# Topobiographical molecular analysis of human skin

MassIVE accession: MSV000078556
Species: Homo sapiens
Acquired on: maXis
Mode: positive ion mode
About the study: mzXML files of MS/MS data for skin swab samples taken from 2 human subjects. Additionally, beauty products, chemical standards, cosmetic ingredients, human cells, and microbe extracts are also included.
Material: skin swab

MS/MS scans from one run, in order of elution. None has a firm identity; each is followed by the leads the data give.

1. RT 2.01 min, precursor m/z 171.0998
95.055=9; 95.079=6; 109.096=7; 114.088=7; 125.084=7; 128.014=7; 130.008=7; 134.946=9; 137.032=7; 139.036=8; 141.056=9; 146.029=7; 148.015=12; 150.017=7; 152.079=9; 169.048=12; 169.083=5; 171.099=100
Best ion formula, uncertain: C9H15O3+. This scan alone may not settle the call.

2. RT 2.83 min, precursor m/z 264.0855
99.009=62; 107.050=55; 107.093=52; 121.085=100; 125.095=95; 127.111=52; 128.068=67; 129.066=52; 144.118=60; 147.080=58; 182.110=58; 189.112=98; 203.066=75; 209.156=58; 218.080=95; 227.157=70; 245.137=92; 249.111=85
Best ion formula, uncertain: C13H14NO5+. This scan alone may not settle the call. Some main peaks are unassigned, so the spectrum may be mixed.

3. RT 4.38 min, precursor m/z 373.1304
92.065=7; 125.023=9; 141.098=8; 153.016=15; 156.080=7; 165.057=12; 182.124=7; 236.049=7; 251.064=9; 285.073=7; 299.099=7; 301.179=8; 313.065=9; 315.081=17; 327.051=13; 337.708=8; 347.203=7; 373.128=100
[M+H]+ of C20H20O7; best candidate, uncertain: Sinensetin, COc1ccc(-c2cc(=O)c3c(OC)c(OC)c(OC)cc3o2)cc1OC.

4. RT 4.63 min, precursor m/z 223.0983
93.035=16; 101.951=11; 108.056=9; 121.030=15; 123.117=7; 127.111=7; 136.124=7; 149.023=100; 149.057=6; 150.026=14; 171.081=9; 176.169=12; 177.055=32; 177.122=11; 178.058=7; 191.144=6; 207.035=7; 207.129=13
Ion C12H15O4+, likely [M+H]+ of C12H14O4; structure open.
Peaks: 123.117 C9H15+ loss of C3O4; 149.023 C8H5O3+ loss of C4H10O; 149.057 C9H9O2+ loss of C3H6O2; 177.055 C10H9O3+ loss of C2H6O
Structure candidates for C12H14O4 [M+H]+, most likely first: 0.43 Diethyl phthalate, CCOC(=O)c1ccccc1C(=O)OCC; 0.16 Monobutyl phthalate, CCCCOC(=O)c1ccccc1C(=O)O; 0.41 other

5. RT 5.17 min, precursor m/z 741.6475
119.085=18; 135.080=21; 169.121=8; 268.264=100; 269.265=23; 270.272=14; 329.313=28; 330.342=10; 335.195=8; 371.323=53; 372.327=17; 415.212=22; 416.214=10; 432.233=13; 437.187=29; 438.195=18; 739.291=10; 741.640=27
Best ion formula, uncertain: C42H85N4O6+. This scan alone may not settle the call.
Peaks: 119.085 C9H11+; 135.080 C9H11O+; 169.121 C10H17O2+; 268.264 C17H34NO+; 329.313 C19H41N2O2+; 330.342 C19H44N3O+; 371.323 C21H43N2O3+; 741.640 precursor
Structure candidates for C21H42N2O3 [2M+H]+, most likely first: 0.30 Myristamidopropyl betaine, CCCCCCCCCCCCCC(=O)NCCC[N+](C)(C)CC(=O)[O-]; 0.70 other

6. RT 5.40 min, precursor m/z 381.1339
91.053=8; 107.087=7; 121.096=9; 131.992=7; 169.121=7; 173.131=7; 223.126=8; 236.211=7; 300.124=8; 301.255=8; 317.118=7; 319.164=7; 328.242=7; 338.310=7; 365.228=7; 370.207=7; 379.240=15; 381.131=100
Best ion formula, uncertain: C20H22NaO6+. Another ion of the same compound would help confirm this.

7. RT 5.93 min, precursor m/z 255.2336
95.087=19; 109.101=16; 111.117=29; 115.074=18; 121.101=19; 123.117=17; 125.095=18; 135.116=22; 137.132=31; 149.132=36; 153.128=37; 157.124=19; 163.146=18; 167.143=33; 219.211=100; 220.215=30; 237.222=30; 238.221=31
Ion C16H31O2+, likely [M+H]+ of C16H30O2; structure open.
Peaks: 95.087 C7H11+; 109.101 C8H13+; 111.117 C8H15+; 115.074 C6H11O2+; 121.101 C9H13+; 123.117 C9H15+; 125.095 C8H13O+; 135.116 C10H15+; 137.132 C10H17+; 153.128 C10H17O+; 167.143 C11H19O+ loss of C5H12O; 219.211 C16H27+ loss of 2 H2O; 237.222 C16H29O+ loss of H2O

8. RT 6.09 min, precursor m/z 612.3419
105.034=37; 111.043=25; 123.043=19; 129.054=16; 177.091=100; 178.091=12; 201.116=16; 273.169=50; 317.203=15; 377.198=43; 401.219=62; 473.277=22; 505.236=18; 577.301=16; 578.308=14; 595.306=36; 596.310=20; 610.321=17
Best ion formula, uncertain: C31H50NO11+.
Peaks: 105.034 C7H5O+; 111.043 C6H7O2+; 123.043 C7H7O2+; 129.054 C6H9O3+; 177.091 C11H13O2+; 273.169 C14H25O5+; 377.198 C21H29O6+; 473.277 C24H41O9+; 577.301 C31H45O10+ loss of H2O + NH3; 595.306 C31H47O11+ loss of NH3; 596.310 C30H46NO11+ loss of CH4

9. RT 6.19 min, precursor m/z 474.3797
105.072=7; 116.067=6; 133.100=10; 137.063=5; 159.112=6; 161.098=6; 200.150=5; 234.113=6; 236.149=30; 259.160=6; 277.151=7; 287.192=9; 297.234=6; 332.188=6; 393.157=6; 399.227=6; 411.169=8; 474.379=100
Best ion formula, uncertain: C26H52NO6+.

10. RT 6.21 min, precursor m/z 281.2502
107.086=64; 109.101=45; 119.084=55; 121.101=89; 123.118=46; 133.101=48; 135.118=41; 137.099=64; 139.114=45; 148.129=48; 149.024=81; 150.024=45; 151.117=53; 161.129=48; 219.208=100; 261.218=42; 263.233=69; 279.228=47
Best ion formula, uncertain: C18H33O2+.

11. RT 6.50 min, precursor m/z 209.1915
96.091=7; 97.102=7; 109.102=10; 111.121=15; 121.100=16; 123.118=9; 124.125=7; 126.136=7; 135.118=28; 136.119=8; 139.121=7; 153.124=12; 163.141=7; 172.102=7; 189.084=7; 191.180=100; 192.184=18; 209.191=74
Ion C14H25O+, likely [M+H]+ of C14H24O; structure open.
Peaks: 97.102 C7H13+; 109.102 C8H13+; 121.100 C9H13+ loss of C5H12O; 191.180 C14H23+ loss of H2O

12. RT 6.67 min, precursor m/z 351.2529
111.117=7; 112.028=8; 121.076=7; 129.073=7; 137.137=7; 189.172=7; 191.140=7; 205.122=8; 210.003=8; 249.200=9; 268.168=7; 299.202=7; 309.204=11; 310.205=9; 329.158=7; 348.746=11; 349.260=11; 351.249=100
The ion is C19H36NaO4+. Another ion of the same compound would help confirm this.

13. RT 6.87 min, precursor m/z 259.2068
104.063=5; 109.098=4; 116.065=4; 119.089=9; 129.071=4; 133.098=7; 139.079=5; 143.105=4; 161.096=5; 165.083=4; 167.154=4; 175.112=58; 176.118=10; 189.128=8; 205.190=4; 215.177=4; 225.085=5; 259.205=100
Tentatively Tonalide, CC(=O)c1cc2c(cc1C)C(C)(C)C(C)CC2(C)C or a related isomer (C18H26O, [M+H]+).
Peaks: 129.071 C10H9+; 161.096 C11H13O+ loss of C7H14; 175.112 C12H15O+ loss of C6H12; 189.128 C13H17O+ loss of C5H10; 215.177 C16H23+ loss of C2H4O; 259.205 precursor
Structure candidates for C18H26O [M+H]+, most likely first: 0.34 Tonalide, CC(=O)c1cc2c(cc1C)C(C)(C)C(C)CC2(C)C; 0.06 CC(=O)c1cc2c(cc1C)C(C)(C)CC(C)C2(C)C; 0.05 traseolide, CC(=O)c1cc2c(cc1C)C(C)(C)C(C)C2C(C)C; 0.55 other

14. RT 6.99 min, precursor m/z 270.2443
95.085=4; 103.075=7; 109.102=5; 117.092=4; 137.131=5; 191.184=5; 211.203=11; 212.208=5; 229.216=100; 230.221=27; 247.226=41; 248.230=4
Best ion formula, uncertain: C16H32NO2+. This scan alone may not settle the call.
Peaks: 95.085 C7H11+; 103.075 C5H11O2+; 109.102 C8H13+; 137.131 C10H17+; 211.203 C14H27O+ loss of C2H5NO; 229.216 C14H29O2+ loss of C2H3N

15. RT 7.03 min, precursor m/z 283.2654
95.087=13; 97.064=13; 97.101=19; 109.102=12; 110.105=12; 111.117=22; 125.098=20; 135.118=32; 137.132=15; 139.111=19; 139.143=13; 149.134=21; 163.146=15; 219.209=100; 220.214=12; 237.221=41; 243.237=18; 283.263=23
Ion C18H35O2+, likely [M+H]+ of C18H34O2; structure open.
Peaks: 97.064 C6H9O+; 97.101 C7H13+; 109.102 C8H13+; 111.117 C8H15+; 135.118 C10H15+; 137.132 C10H17+; 139.111 C9H15O+; 219.209 C16H27+ loss of C2H8O2; 237.221 C16H29O+ loss of C2H6O; 283.263 precursor

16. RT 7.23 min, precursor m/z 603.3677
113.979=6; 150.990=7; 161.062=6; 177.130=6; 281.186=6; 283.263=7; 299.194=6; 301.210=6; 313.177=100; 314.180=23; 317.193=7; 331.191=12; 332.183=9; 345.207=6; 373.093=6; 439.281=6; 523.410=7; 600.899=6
The ion is C36H52NaO6+. This scan alone may not settle the call.
Peaks: 283.263 C18H35O2+; 299.194 C18H28NaO2+; 301.210 C18H30NaO2+; 331.191 C20H27O4+; 345.207 C21H29O4+

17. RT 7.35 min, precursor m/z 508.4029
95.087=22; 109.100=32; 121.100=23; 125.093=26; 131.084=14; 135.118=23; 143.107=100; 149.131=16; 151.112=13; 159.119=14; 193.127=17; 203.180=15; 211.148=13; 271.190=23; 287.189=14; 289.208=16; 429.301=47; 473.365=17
Best ion formula, uncertain: C30H54NO5+.
Peaks: 109.100 C8H13+; 121.100 C9H13+; 131.084 C10H11+; 143.107 C8H15O2+; 149.131 C11H17+; 151.112 C10H15O+; 203.180 C15H23+; 211.148 C16H19+; 271.190 C15H27O4+; 473.365 C30H49O4+ loss of H2O + NH3
Structure candidates for C30H50O5 [M+NH4]+, most likely first: 0.34 Cycloastragenol, CC(C)(O)C1CCC(C)(C2C(O)CC3(C)C4CC(O)C5C(C)(C)C(O)CCC56CC46CCC23C)O1; 0.66 other

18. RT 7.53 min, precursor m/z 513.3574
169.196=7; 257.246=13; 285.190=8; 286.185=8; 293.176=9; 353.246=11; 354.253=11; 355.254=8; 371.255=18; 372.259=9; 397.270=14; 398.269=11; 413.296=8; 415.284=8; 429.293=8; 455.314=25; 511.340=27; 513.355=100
Best ion formula, uncertain: C32H49O5+. Another ion of the same compound would help confirm this.

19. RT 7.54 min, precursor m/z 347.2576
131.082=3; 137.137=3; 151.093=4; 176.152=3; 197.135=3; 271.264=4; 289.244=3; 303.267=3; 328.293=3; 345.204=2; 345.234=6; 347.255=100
Best ion formula, uncertain: C20H36NaO3+. Another ion of the same compound would help confirm this.

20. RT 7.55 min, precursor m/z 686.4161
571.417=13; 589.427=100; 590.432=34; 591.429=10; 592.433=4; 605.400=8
Best ion formula, uncertain: C30H65NNaO12S+. Another ion of the same compound would help confirm this.
Peaks: 589.427 C30H62NaO9+ loss of H3NO3S

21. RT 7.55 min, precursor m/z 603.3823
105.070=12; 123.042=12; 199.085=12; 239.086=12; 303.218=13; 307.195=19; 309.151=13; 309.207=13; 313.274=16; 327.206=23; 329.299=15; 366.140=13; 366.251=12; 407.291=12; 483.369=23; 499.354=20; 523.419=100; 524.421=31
Best ion formula, uncertain: C28H59O11S+. Another ion of the same compound would help confirm this.

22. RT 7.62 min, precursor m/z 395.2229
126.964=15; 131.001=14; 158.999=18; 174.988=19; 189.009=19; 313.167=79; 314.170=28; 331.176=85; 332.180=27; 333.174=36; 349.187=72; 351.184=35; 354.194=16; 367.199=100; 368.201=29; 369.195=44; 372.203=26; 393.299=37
Reads as iron adduct ion (FeC17H38N3O2Na+).

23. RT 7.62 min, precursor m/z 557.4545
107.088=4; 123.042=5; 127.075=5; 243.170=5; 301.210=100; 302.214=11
Best ion formula, uncertain: C31H61N2O6+.
Peaks: 123.042 C7H7O2+; 127.075 C7H11O2+; 301.210 C15H29N2O4+

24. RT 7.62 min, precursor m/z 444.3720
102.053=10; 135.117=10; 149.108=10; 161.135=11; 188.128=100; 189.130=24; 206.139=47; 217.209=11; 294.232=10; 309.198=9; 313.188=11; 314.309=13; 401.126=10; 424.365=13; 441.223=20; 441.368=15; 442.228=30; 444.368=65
Best ion formula, uncertain: C25H50NO5+. This scan alone may not settle the call.

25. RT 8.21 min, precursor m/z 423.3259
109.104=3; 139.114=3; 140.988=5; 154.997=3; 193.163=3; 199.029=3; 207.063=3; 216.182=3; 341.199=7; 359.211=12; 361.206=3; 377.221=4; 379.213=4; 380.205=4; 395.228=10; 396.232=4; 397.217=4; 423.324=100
Best ion formula, uncertain: C27H44NaO2+. Another ion of the same compound would help confirm this.

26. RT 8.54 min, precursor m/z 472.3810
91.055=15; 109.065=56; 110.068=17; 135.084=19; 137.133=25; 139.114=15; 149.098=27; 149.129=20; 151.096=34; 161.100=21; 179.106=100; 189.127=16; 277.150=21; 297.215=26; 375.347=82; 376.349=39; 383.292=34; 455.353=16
Best ion formula, uncertain: C30H50NO3+.
Peaks: 91.055 C7H7+; 109.065 C7H9O+; 137.133 C10H17+; 179.106 C11H15O2+; 189.127 C13H17O+; 383.292 C26H39O2+ loss of C4H11NO; 455.353 C30H47O3+ loss of NH3
